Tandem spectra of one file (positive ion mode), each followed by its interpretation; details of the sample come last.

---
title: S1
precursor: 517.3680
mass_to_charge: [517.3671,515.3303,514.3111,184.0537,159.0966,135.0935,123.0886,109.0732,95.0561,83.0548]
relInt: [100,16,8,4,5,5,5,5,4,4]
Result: No confident match or formula. Observed at 5.6 min.

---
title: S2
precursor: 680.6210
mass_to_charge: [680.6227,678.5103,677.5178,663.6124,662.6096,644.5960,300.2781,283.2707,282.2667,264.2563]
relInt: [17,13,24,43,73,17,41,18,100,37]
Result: Assigned ions: 662.6096 C42H80NO4+, 644.5960 C42H78NO3+. Tentative composition C42H82NO5+. Some main peaks are unassigned, so the spectrum may be mixed. Observed at 7.5 min.

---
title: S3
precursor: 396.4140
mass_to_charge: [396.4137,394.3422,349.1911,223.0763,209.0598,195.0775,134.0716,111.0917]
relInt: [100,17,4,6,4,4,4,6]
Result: Fragments with one fitting formula: 134.0716 C7H8N3+, 111.0917 C6H11N2+. Observed at 8.5 min.

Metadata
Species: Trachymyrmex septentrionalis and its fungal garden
Mass spectrometer: impact HD
Study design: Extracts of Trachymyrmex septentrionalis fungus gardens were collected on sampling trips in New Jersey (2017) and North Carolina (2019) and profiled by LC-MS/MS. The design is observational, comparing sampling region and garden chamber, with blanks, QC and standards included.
Extract: dichloromethane:methanol 2:1
Latitude and longitude as deposited: 39.87 N, 74.53 W
Material: fungus garden
Data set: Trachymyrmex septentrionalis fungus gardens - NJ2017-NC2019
